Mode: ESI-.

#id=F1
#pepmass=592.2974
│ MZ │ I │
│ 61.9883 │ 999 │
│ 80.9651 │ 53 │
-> Formula candidates: C28H50NO8S2- (100% of fragment height). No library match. Collision energy 27.5.

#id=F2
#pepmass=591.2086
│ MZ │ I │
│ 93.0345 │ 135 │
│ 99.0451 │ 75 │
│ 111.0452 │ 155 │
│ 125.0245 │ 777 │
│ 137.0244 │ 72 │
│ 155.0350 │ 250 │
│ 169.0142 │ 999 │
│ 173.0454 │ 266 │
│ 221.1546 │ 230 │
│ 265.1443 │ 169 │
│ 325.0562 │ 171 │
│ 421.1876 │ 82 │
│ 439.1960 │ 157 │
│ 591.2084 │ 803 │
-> Tentative composition C29H35O13-. Collision energy 27.5.
Annotated peaks: 93.0345 C6H5O- | 99.0451 C5H7O2- | 111.0452 C6H7O2- | 125.0245 C6H5O3- | 137.0244 C7H5O3- | 155.0350 C7H7O4- | 169.0142 C7H5O5- | 173.0454 C7H9O5- | 221.1546 C14H21O2- | 265.1443 C15H21O4- | 325.0562 C14H13O9- | 421.1876 C22H29O8- | 591.2084 precursor

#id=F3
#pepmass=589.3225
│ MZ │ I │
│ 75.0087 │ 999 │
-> Tentative composition C29H49O12-. Collision energy 27.5.
Annotated peaks: 75.0087 C2H3O3-

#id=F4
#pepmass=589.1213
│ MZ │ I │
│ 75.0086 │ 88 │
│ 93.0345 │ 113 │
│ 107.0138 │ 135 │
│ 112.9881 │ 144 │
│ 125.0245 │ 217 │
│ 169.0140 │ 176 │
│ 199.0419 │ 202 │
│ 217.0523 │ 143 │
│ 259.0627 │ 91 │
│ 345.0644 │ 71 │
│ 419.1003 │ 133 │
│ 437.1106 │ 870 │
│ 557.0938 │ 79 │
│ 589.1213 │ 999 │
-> Low-mass fragments fit 125.0245 C6H5O3-, 93.0345 C6H5O-, 75.0086 C2H3O3-. No formula scored well. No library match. Collision energy 27.5.

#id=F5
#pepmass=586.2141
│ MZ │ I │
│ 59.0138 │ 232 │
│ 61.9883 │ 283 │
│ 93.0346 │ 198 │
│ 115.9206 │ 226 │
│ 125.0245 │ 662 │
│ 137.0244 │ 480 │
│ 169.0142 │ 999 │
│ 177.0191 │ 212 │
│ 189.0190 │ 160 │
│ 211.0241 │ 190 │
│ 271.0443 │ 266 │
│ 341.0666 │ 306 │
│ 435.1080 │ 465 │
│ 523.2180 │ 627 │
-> Tentative composition C26H36NO14-. Collision energy 27.5.
Annotated peaks: 59.0138 C2H3O2- | 93.0346 C6H5O- | 125.0245 C6H5O3- | 137.0244 C7H5O3- | 169.0142 C7H5O5- | 177.0191 C9H5O4- | 211.0241 C9H7O6-

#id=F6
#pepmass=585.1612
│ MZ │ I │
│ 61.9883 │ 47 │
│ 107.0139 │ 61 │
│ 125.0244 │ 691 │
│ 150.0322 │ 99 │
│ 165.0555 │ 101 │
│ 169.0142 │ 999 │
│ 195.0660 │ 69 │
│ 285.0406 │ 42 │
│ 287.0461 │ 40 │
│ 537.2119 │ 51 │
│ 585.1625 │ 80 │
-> Tentative composition C29H29O13-. Collision energy 27.5.
Annotated peaks: 125.0244 C6H5O3- | 165.0555 C9H9O3- | 169.0142 C7H5O5- | 195.0660 C10H11O4- | 285.0406 C15H9O6- | 585.1625 precursor

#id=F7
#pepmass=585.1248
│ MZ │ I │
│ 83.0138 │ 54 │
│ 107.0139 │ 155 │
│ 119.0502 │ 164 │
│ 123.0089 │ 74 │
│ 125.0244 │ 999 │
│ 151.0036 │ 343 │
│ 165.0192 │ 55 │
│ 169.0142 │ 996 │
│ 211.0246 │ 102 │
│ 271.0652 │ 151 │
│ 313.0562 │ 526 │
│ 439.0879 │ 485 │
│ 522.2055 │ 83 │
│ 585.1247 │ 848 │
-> [M-H]- of C28H26O14; a weak lead is Prunin 6''-O-gallate, O=C(OCC1OC(Oc2cc(O)c3c(c2)OC(c2ccc(O)cc2)CC3=O)C(O)C(O)C1O)c1cc(O)c(O)c(O)c1 or something close to it. Collision energy 27.5.
Candidates for C28H26O14 [M-H]-, with the chance of each: 0.29 Prunin 6''-O-gallate, O=C(OCC1OC(Oc2cc(O)c3c(c2)OC(c2ccc(O)cc2)CC3=O)C(O)C(O)C1O)c1cc(O)c(O)c(O)c1 | 0.71 other
Annotated peaks: 83.0138 C4H3O2- | 119.0502 C8H7O- | 125.0244 C6H5O3- | 165.0192 C8H5O4- | 169.0142 C7H5O5- | 211.0246 C9H7O6- | 313.0562 C13H13O9- | 439.0879 C19H19O12- | 585.1247 precursor

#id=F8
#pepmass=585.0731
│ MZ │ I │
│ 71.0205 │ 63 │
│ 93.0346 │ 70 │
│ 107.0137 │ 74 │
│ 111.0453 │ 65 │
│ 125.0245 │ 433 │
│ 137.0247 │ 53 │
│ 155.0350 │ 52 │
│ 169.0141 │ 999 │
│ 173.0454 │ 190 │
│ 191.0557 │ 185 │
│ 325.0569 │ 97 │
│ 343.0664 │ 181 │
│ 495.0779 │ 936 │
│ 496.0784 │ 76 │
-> Low-mass fragments fit 155.0350 C7H7O4-, 125.0245 C6H5O3-, 111.0453 C6H7O2-, 93.0346 C6H5O-. No formula scored well. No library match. Collision energy 27.5.

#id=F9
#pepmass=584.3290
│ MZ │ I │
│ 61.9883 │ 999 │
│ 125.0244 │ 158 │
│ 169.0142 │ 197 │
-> Formula candidates: C26H50NO13- (93% of fragment height). If C26H50NO13-: fragments: 169.0142 C7H5O5-, 125.0244 C6H5O3-. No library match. Collision energy 27.5.

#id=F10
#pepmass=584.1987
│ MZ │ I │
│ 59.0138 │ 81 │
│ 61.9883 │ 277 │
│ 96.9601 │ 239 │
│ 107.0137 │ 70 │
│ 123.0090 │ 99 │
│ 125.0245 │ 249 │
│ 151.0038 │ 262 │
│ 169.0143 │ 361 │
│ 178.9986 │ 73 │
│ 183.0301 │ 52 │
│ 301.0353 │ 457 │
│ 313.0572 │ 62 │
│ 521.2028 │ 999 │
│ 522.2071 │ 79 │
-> Tentative composition C26H34NO14-. Collision energy 27.5.
Annotated peaks: 59.0138 C2H3O2- | 125.0245 C6H5O3- | 169.0143 C7H5O5- | 183.0301 C8H7O5- | 301.0353 C15H9O7- | 313.0572 C13H13O9-

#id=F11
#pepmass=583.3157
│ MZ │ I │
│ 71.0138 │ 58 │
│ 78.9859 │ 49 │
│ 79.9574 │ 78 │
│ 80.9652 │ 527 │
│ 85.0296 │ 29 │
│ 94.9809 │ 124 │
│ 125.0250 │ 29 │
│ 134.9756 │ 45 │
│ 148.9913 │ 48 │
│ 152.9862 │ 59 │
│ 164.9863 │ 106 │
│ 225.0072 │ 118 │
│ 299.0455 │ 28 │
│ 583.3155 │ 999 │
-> Tentatively the lipid SQMG 18:0 (C27H52O11S, [M-H]-). Collision energy 27.5.
Annotated peaks: 71.0138 C3H3O2- | 78.9859 CH3O2S- | 80.9652 HO3S- | 85.0296 C4H5O2- | 94.9809 CH3O3S- | 125.0250 C6H5O3- | 134.9756 C3H3O4S- | 148.9913 C4H5O4S- | 152.9862 C3H5O5S- | 164.9863 C4H5O5S- | 225.0072 C6H9O7S- | 299.0455 C9H15O9S- | 583.3155 precursor

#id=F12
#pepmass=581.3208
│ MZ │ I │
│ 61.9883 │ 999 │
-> Formula candidates: C28H45N4O9- (100% of fragment height). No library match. Collision energy 27.5.

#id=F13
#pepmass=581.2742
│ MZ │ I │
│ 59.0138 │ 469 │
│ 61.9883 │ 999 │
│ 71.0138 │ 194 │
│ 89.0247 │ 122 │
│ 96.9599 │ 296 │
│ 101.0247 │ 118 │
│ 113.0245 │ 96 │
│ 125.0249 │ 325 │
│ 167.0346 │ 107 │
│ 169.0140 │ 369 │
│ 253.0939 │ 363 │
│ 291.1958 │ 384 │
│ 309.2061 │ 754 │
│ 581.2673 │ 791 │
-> Low-mass fragments fit 125.0249 C6H5O3-, 113.0245 C5H5O3-, 101.0247 C4H5O3-, 89.0247 C3H5O3-, 71.0138 C3H3O2-, 59.0138 C2H3O2-. No formula scored well. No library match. Collision energy 27.5.

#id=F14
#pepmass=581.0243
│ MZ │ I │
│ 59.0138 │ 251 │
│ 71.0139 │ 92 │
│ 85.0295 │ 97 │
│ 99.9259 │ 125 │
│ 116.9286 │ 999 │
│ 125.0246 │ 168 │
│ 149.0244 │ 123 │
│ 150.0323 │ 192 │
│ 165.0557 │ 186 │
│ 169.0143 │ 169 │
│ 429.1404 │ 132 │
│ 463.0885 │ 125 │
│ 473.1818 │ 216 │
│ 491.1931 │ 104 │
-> Low-mass fragments fit 125.0246 C6H5O3-, 85.0295 C4H5O2-, 71.0139 C3H3O2-, 59.0138 C2H3O2-. No formula scored well. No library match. Collision energy 27.5.

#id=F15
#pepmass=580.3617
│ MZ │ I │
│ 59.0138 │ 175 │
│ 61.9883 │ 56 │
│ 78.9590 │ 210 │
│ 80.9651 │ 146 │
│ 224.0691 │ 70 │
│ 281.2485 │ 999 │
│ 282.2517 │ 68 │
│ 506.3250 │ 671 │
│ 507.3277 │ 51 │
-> Tentatively the lipid LPC 18:1 (C26H52NO7P, [M+CH3COO]-). Collision energy 27.5.
Annotated peaks: 59.0138 C2H3O2- | 78.9590 O3P- | 224.0691 C7H15NO5P- | 281.2485 C18H33O2- | 506.3250 C25H49NO7P-

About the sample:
Organism listed for the study: Calliandra haematocephala
Mass spectrometer: Q Exactive
Title: Reference metabolome of Calliandra haematocephala, several tissues, redundant spectra removed
